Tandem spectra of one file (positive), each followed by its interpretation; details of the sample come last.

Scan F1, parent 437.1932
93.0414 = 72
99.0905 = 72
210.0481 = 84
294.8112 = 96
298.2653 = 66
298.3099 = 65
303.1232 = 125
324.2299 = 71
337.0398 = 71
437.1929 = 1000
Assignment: Ion formula probably C24H30NaO6+. It comes off at 351 s.

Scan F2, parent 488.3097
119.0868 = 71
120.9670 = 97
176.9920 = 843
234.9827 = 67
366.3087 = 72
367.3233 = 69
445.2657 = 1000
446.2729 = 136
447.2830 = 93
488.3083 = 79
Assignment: Assigned ions: 447.2830 C21H45NaO6P+, 445.2657 C21H43NaO6P+, 176.9920 C3H7NaO5P+. A weak lead: LPE O-18:1, C23H48NO6P, [M+Na]+. It comes off at 452 s.

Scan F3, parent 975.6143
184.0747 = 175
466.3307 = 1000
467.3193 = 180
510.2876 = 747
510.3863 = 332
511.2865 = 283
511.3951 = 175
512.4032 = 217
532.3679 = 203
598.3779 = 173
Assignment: Peaks explained: 467.3193 C23H47O9+, 466.3307 C30H44NO3+. Ion formula probably C53H87N2O14+. It comes off at 455 s.
Chance of each structure for C53H83NO14 [M+NH4]+: 001, RAD, COC1CC2CCC(C)C(O)(O2)C(=O)C(=O)N2CCCCC2C(=O)OC(C(C)CC2CCC(OCCO)C(OC)C2)CC(=O)C(C)C=C(C)C(O)C(OC)C(=O)C(C)CC(C)C=CC=CC=C1C: 0.24 | none of these: 0.76

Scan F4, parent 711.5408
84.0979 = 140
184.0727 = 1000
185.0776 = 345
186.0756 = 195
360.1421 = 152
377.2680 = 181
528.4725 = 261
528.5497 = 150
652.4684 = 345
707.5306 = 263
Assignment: Losses from the precursor: C3H9N to 652.4684. Peaks explained: 652.4684 C37H67NO6P+, 528.5497 C37H70N+. Ion formula probably C40H76N2O6P+. It comes off at 482 s.

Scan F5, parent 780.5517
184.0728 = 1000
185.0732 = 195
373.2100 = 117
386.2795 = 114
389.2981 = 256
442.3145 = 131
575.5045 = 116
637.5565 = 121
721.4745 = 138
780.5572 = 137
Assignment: Main product ions: 637.5565 C43H73O3+, 575.5045 C37H67O4+, 386.2795 C21H41NO3P+. Likely the lipid PC 36:5 (C44H78NO8P, [M+H]+). It comes off at 501 s.

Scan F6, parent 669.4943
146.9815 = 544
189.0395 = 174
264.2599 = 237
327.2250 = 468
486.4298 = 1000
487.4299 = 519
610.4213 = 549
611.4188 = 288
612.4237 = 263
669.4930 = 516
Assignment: Losses from the precursor: C3H9N to 610.4213. Peaks explained: 611.4188 C31H61N2NaO6P+, 610.4213 C32H62NNaO6P+, 146.9815 C2H5NaO4P+. Ion formula probably C35H71N2NaO6P+. Likely class: Sphingolipids. It comes off at 542 s.

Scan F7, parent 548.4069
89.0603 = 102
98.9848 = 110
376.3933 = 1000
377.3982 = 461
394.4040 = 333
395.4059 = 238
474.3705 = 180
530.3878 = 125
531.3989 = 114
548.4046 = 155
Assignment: Likely the lipid LPE O-24:2 (C29H58NO6P, [M+H]+). This scan alone may not settle the call. It comes off at 553 s.

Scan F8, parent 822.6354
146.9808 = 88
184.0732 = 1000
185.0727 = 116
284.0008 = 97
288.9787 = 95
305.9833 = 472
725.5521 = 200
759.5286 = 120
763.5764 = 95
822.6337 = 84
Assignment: Ion formula probably C48H89NO7P+. Likely class: Glycerophospholipids. It comes off at 568 s.

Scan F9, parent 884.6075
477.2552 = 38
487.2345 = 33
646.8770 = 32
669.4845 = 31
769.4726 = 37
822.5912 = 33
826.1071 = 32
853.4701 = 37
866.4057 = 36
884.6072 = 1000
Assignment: Composition C46H87NNaO13+; not identified further. Another ion of the same compound would help confirm this. It comes off at 623 s.

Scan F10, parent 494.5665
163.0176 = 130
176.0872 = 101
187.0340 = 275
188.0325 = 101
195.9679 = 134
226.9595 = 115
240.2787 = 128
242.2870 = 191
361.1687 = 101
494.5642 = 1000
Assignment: Ion formula probably C34H72N+. This scan alone may not settle the call. Much of the strong signal is not assigned to this ion. It comes off at 655 s.

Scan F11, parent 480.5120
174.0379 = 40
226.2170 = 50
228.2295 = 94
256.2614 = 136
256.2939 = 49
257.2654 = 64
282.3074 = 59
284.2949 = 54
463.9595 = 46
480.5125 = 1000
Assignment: Ion formula probably C32H66NO+. This scan alone may not settle the call. It comes off at 703 s.

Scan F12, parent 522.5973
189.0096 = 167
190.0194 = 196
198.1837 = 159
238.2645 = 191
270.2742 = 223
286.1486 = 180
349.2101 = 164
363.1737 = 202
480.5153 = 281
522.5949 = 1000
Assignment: Ion formula probably C36H76N+. Much of the strong signal is not assigned to this ion. It comes off at 708 s.

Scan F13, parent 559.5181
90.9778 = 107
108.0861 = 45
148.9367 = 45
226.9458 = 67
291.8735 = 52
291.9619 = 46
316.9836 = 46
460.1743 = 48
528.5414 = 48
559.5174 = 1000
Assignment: Ion formula probably C34H68N2NaO2+. Another ion of the same compound would help confirm this. It comes off at 720 s.

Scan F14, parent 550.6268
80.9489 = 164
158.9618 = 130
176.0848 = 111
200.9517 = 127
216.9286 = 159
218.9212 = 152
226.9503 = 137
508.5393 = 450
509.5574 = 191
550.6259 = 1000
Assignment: Ion formula probably C38H80N+. This scan alone may not settle the call. Much of the strong signal is not assigned to this ion. It comes off at 731 s.

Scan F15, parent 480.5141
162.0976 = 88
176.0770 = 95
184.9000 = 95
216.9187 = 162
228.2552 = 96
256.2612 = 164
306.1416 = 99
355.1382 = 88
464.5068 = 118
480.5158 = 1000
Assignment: Ion formula probably C32H66NO+. It comes off at 736 s.

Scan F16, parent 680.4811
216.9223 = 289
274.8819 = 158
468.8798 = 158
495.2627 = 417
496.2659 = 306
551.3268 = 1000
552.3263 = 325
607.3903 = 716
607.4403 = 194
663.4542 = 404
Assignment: Losses from the precursor: NH3 to 663.4542. Fragment formulas: 607.3903 C38H56O4P+, 551.3268 C34H48O4P+. Ion formula probably C42H67NO4P+. It comes off at 752 s.

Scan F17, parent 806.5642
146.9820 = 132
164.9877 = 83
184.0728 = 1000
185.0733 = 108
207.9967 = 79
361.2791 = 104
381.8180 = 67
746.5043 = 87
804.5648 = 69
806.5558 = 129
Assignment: Ion formula probably C46H81NO8P+. This scan alone may not settle the call. It comes off at 794 s.

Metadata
Organism: Homo sapiens
Instrument: maXis
Study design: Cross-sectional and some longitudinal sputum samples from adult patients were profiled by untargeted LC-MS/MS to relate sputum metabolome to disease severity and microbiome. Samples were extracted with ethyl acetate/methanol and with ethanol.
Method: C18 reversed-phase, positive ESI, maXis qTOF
Material: sputum
Dataset: Cross Sectional CF Sputum Samples
Accession: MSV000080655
